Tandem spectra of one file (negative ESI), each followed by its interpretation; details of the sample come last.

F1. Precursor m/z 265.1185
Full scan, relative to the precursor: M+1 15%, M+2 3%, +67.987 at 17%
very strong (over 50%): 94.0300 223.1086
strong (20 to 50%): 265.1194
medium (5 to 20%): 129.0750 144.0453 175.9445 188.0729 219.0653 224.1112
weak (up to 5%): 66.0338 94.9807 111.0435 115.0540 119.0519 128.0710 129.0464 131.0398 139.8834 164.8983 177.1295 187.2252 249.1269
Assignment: Ion C13H17N2O4-, likely [M-H]- of C13H18N2O4; structure open. Elutes at 3.5 min. Collision energy 15.
Possible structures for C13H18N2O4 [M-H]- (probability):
  CC(=O)NC(CCCCn1cccc1C=O)C(=O)O (in silico) 0.19
  CC(=O)NC(CCCCn1ccccc1=O)C(=O)O (in silico) 0.03
  other 0.78
Assigned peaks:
  94.0300 = C5H4NO-
  115.0540 = C9H7-
  144.0453 = C9H6NO-
  177.1295 = C12H17O- (loss of CN2O3)
  188.0729 = C11H10NO2- (loss of C2H7NO2)
  219.0653 = C12H11O4- (loss of CH6N2)
  223.1086 = C11H15N2O3- (loss of C2H2O)
  265.1194 = C13H17N2O4- precursor

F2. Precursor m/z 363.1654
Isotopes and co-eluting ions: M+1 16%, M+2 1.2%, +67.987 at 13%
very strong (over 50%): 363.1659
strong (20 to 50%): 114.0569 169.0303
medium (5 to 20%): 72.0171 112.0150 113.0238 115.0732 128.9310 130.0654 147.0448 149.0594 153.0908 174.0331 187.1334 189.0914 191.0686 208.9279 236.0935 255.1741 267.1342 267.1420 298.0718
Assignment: The ion is C16H27O9-. This scan alone may not settle the call. Elutes at 3.4 min. Collision energy 15.

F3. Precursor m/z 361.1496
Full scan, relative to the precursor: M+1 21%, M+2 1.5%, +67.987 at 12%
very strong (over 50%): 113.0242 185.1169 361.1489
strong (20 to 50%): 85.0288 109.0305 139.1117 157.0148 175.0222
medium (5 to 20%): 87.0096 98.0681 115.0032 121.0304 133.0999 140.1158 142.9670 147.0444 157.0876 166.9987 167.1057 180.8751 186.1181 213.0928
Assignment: Ion formula probably C16H25O9-. Elutes at 3.5 min. Collision energy 15.
Assigned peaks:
  85.0288 = C4H5O2-
  87.0096 = C3H3O3-
  109.0305 = C6H5O2-
  113.0242 = C5H5O3-
  115.0032 = C4H3O4-
  121.0304 = C7H5O2-
  139.1117 = C9H15O-
  147.0444 = C9H7O2-
  157.0148 = C6H5O5-
  157.0876 = C8H13O3-
  185.1169 = C10H17O3-
  213.0928 = C14H13O2-
  361.1489 = C16H25O9- precursor

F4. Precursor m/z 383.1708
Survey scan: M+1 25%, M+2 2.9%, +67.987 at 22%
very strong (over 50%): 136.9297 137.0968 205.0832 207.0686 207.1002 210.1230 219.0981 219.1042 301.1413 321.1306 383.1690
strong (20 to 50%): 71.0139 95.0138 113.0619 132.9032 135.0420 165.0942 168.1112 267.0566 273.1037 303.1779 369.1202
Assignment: Ion formula probably C19H27O8-. Another ion of the same compound would help confirm this. Elutes at 3.5 min. Collision energy 15.

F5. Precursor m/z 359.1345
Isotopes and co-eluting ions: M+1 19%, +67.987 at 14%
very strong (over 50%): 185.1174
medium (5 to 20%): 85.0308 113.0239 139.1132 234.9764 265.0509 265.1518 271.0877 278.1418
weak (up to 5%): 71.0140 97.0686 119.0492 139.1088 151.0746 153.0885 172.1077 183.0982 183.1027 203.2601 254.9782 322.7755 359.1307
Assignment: Ion formula probably C16H23O9-. Elutes at 3.3 min. Collision energy 15.
Possible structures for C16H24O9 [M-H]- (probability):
  CC(=CC1C(C(=O)OC2OC(C(=O)O)C(O)C(O)C2O)C1(C)C)CO 0.13
  other 0.87
Assigned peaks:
  85.0308 = C4H5O2-
  113.0239 = C5H5O3-
  119.0492 = C8H7O-
  139.1132 = C9H15O-
  183.1027 = C10H15O3-
  185.1174 = C10H17O3-

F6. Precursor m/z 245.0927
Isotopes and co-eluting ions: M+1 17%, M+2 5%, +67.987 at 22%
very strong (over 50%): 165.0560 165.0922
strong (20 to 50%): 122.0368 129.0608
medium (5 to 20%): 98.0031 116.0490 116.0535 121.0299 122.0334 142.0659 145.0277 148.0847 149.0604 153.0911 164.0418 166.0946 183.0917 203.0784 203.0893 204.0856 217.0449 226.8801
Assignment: Ion C13H13N2O3-, likely [M-H]- of C13H14N2O3; structure open. Elutes at 3.5 min. Collision energy 15.

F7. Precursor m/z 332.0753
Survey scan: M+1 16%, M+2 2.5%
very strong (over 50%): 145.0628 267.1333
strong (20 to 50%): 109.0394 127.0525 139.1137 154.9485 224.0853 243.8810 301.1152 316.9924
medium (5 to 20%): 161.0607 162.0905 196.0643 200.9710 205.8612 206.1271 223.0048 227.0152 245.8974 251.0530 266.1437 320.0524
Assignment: Ion formula probably C14H15NNaO7-. Another ion of the same compound would help confirm this. Elutes at 3.3 min. Collision energy 15.

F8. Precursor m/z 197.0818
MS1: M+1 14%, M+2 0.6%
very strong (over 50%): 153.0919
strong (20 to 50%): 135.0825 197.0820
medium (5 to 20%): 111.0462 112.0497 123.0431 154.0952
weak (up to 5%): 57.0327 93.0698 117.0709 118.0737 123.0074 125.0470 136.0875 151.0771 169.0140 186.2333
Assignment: The ion is C10H13O4-. This scan alone may not settle the call. Elutes at 3.6 min. Collision energy 15.
Assigned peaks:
  111.0462 = C6H7O2- (loss of C4H6O2)
  135.0825 = C9H11O- (loss of CH2O3)
  153.0919 = C9H13O2- (loss of CO2)
  197.0820 = C10H13O4- precursor

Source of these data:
Acquired on: Waters SYNAPT G2-S
